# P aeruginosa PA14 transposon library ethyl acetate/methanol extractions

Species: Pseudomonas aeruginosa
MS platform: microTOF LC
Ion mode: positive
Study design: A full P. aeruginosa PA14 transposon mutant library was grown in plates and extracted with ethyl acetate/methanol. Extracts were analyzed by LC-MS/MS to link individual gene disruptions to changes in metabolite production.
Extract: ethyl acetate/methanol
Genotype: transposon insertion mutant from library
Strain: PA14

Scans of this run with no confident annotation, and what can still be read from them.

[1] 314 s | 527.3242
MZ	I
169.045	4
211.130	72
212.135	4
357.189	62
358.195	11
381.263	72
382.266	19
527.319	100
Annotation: Likely Rha-C10-C10, CCCCCCCC(CC(=O)O)OC(=O)CC(CCCCCCC)OC1OC(C)C(O)C(O)C1O or a close isomer (C26H48O9, [M+Na]+). (p = 0.80).
Ranked candidates for C26H48O9 [M+Na]+: 0.80 Rha-C10-C10, CCCCCCCC(CC(=O)O)OC(=O)CC(CCCCCCC)OC1OC(C)C(O)C(O)C1O; 0.20 none of these
Annotated peaks: 169.045 = C6H10NaO4+; 211.130 = C10H20NaO3+; 527.319 = C26H48NaO9+ precursor

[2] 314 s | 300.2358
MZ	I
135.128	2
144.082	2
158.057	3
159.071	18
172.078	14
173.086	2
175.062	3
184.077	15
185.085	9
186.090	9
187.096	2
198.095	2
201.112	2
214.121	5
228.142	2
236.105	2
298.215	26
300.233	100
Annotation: Ion formula probably C20H30NO+. This scan alone may not settle the call.

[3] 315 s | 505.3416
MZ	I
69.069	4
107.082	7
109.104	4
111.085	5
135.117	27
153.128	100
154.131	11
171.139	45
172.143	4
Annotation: Likely Rha-C10-C10, CCCCCCCC(CC(=O)O)OC(=O)CC(CCCCCCC)OC1OC(C)C(O)C(O)C1O or a close isomer (C26H48O9, [M+H]+). (p = 0.79).
Ranked candidates for C26H48O9 [M+H]+: 0.79 Rha-C10-C10, CCCCCCCC(CC(=O)O)OC(=O)CC(CCCCCCC)OC1OC(C)C(O)C(O)C1O; 0.21 none of these
Annotated peaks: 69.069 = C5H9+; 135.117 = C10H15+; 153.128 = C10H17O+; 171.139 = C10H19O2+

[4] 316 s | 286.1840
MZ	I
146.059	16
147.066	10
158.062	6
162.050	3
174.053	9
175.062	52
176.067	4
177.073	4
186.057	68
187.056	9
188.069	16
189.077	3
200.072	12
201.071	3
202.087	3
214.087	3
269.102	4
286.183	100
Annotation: Reads as calcium adduct ion (CaC15H29NNa+). (p = 0.79)

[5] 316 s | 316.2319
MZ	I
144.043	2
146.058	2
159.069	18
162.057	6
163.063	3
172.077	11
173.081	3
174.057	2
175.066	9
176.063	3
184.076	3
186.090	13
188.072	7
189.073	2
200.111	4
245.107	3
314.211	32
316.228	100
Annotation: Ion formula probably C20H30NO2+.

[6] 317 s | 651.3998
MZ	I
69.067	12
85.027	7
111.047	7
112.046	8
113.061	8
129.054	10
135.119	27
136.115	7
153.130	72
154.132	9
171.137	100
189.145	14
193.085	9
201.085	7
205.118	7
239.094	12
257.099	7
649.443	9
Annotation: Ion formula probably C32H59O13+. This scan alone may not settle the call. Much of the strong signal is not assigned to this ion.

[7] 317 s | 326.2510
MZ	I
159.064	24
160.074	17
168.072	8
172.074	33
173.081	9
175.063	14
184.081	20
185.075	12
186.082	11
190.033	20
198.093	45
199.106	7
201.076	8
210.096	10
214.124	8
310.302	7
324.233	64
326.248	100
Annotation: Ion formula probably C22H32NO+. This scan alone may not settle the call.

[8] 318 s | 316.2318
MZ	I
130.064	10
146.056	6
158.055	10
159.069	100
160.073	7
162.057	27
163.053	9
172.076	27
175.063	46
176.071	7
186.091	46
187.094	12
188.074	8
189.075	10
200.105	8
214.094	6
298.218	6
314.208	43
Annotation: Ion formula probably C20H30NO2+. (p = 0.77).
Annotated peaks: 130.064 = C9H8N+; 163.053 = C13H7+; 172.076 = C11H10NO+; 176.071 = C10H10NO2+; 186.091 = C12H12NO+; 200.105 = C13H14NO+; 298.218 = C20H28NO+

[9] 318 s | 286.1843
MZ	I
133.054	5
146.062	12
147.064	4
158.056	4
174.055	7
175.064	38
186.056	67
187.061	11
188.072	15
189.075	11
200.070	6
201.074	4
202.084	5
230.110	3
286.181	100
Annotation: Reads as calcium adduct ion (CaC15H29NNa+). (p = 0.79)

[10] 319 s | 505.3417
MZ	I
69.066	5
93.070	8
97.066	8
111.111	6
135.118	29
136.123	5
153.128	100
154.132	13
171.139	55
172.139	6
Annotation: Likely Rha-C10-C10, CCCCCCCC(CC(=O)O)OC(=O)CC(CCCCCCC)OC1OC(C)C(O)C(O)C1O or a close isomer (C26H48O9, [M+H]+). Likely class: Fatty Acyls. (p = 0.77).
Ranked candidates for C26H48O9 [M+H]+: 0.77 Rha-C10-C10, CCCCCCCC(CC(=O)O)OC(=O)CC(CCCCCCC)OC1OC(C)C(O)C(O)C1O; 0.23 none of these
Annotated peaks: 93.070 = C7H9+; 97.066 = C6H9O+; 135.118 = C10H15+; 153.128 = C10H17O+; 171.139 = C10H19O2+

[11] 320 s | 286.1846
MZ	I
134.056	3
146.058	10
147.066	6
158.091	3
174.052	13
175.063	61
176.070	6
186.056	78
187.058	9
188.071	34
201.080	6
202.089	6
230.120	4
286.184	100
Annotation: Reads as calcium adduct ion (CaC15H29NNa+). (p = 0.79)

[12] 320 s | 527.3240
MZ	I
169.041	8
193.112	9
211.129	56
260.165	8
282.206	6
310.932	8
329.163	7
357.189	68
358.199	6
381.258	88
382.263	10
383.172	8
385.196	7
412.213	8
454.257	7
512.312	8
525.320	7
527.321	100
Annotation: [M+Na]+ of C26H48O9; a weak lead is Rha-C10-C10, CCCCCCCC(CC(=O)O)OC(=O)CC(CCCCCCC)OC1OC(C)C(O)C(O)C1O or something close to it. (p = 0.58).
Ranked candidates for C26H48O9 [M+Na]+: 0.45 Rha-C10-C10, CCCCCCCC(CC(=O)O)OC(=O)CC(CCCCCCC)OC1OC(C)C(O)C(O)C1O; 0.55 none of these
Annotated peaks: 211.129 = C10H20NaO3+; 329.163 = C16H25O7+; 381.258 = C20H38NaO5+; 383.172 = C17H28NaO8+; 527.321 = C26H48NaO9+ precursor

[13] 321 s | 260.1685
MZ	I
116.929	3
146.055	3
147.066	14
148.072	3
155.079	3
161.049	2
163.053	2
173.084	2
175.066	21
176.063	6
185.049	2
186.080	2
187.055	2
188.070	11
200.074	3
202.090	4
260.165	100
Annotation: Ion formula probably C16H22NO2+.

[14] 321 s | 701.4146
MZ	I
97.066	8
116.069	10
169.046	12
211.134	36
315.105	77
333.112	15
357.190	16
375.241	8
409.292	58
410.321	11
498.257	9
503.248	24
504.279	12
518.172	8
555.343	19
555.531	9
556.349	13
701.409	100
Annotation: [M+Na]+ of C34H62O13; a weak lead is CCCCCCCCCC(CC(=O)O)OC(=O)CC(CCCCCCC)OC1OC(C)C(O)C(O)C1OC1OC(C)C(O)C(O)C1O or something close to it. Likely class: Fatty Acyls. (p = 0.52).
Ranked candidates for C34H62O13 [M+Na]+: 0.18 CCCCCCCCCC(CC(=O)O)OC(=O)CC(CCCCCCC)OC1OC(C)C(O)C(O)C1OC1OC(C)C(O)C(O)C1O; 0.03 CCCCCCCCCC(CC(=O)O)OC(=O)CC(CCCCCCC)OC1OC(C)C(O)C(O)C1(O)C1OC(C)C(O)C(O)C1O; 0.79 none of these
Annotated peaks: 97.066 = C6H9O+; 169.046 = C6H10NaO4+; 211.134 = C12H19O3+; 375.241 = C19H35O7+; 555.343 = C26H51O12+; 701.409 = C34H62NaO13+ precursor

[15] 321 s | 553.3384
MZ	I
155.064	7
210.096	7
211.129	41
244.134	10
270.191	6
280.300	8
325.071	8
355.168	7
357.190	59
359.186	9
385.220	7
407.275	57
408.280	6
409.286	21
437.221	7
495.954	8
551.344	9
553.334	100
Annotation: Ion C28H50NaO9+, likely [M+Na]+ of C28H50O9; structure open. This scan alone may not settle the call. (p = 0.86).
Ranked candidates for C28H50O9 [M+Na]+: 0.16 CCCCCCC=CCC(CC(=O)OC(CCCCCCC)CC(=O)O)OC1OC(C)C(O)C(O)C1O; 0.05 CCCCCCCC=CC(CC(=O)O)OC(=O)CC(CCCCCCC)OC1OC(C)C(O)C(O)C1O (in silico); 0.79 none of these
Annotated peaks: 211.129 = C10H20NaO3+; 407.275 = C22H40NaO5+; 553.334 = C28H50NaO9+ precursor

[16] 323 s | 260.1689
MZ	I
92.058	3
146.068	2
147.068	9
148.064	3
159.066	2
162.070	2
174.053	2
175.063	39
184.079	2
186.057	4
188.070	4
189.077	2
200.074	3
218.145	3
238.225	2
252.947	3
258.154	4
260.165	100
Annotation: Reads as calcium adduct ion (CaC15H26N+). (p = 0.73)

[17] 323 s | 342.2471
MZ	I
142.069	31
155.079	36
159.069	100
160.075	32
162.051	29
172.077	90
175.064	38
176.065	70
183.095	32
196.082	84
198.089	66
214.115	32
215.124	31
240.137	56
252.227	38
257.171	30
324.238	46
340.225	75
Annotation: Ion formula probably C22H32NO2+. This scan alone may not settle the call.

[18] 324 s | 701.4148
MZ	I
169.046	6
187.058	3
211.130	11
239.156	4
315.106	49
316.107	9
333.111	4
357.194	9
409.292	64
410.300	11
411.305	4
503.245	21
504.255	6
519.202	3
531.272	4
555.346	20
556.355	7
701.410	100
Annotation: [M+Na]+ of C34H62O13; a weak lead is CCCCCCCCCC(CC(=O)O)OC(=O)CC(CCCCCCC)OC1OC(C)C(O)C(O)C1OC1OC(C)C(O)C(O)C1O or something close to it. Likely class: Fatty Acyls. (p = 0.52).
Ranked candidates for C34H62O13 [M+Na]+: 0.38 CCCCCCCCCC(CC(=O)O)OC(=O)CC(CCCCCCC)OC1OC(C)C(O)C(O)C1OC1OC(C)C(O)C(O)C1O; 0.62 none of these
Annotated peaks: 169.046 = C6H10NaO4+; 187.058 = C6H12NaO5+; 211.130 = C10H20NaO3+; 357.194 = C18H29O7+; 519.202 = C21H36NaO13+; 531.272 = C24H44NaO11+; 555.346 = C28H52NaO9+; 701.410 = C34H62NaO13+ precursor

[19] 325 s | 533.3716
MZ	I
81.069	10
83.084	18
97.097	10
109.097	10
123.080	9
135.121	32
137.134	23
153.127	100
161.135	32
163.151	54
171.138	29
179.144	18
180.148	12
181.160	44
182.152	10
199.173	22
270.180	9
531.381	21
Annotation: Ion C28H53O9+, likely [M+H]+ of C28H52O9; structure open. This scan alone may not settle the call. (p = 0.72).
Ranked candidates for C28H52O9 [M+H]+: 0.19 CCCCCCCCCC(CC(=O)OC(CCCCCCC)CC(=O)O)OC1OC(C)C(O)C(O)C1O; 0.13 CCCCCCCCCC(CC(=O)O)OC(=O)CC(CCCCCCC)OC1OC(C)C(O)C(O)C1O; 0.68 none of these
Annotated peaks: 81.069 = C6H9+; 83.084 = C6H11+; 123.080 = C8H11O+; 137.134 = C10H17+; 153.127 = C10H17O+; 171.138 = C10H19O2+; 179.144 = C12H19O+; 181.160 = C12H21O+

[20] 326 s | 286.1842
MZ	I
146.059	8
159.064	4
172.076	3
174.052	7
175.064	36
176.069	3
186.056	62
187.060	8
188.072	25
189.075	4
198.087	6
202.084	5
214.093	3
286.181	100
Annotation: Reads as calcium adduct ion (CaC15H29NNa+). (p = 0.79)

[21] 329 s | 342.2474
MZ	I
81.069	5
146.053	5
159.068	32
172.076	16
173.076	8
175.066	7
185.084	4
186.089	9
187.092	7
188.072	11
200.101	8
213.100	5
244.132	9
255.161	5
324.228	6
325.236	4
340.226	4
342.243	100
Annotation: Ion formula probably C22H32NO2+. This scan alone may not settle the call. (p = 0.86).
Annotated peaks: 81.069 = C6H9+; 172.076 = C11H10NO+; 186.089 = C12H12NO+; 188.072 = C11H10NO2+; 244.132 = C15H18NO2+; 342.243 = C22H32NO2+ precursor

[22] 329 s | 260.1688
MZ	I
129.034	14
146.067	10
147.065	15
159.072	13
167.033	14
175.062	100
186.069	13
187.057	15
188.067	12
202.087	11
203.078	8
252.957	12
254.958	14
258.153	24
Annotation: Reads as calcium adduct ion (CaC15H26N+). This scan alone may not settle the call. (p = 0.69)

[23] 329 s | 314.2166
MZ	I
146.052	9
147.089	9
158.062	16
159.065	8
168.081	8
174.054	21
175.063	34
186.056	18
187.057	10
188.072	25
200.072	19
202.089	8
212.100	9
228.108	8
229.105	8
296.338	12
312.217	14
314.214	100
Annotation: Reads as metal adduct ion. This scan alone may not settle the call. (p = 0.69)

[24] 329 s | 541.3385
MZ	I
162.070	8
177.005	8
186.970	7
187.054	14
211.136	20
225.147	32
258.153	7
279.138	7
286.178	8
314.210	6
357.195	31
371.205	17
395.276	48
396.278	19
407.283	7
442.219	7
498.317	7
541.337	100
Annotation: Ion C27H50NaO9+, likely [M+Na]+ of C27H50O9; structure open. This scan alone may not settle the call. (p = 0.85).
Ranked candidates for C27H50O9 [M+Na]+: 0.05 CCCCCCCCC(CC(=O)OC(CCCCCCC)CC(=O)O)OC1OC(C)C(O)C(O)C1O; 0.05 CCCCCCCCC(CC(=O)O)OC(=O)CC(CCCCCCC)OC1OC(C)C(O)C(O)C1O (in silico); 0.90 none of these
Annotated peaks: 357.195 = C18H29O7+; 395.276 = C21H40NaO5+; 407.283 = C24H39O5+; 541.337 = C27H50NaO9+ precursor

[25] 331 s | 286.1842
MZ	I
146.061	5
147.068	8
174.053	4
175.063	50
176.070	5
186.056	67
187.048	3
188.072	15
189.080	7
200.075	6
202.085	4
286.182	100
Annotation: Reads as calcium adduct ion (CaC15H29NNa+). (p = 0.79)
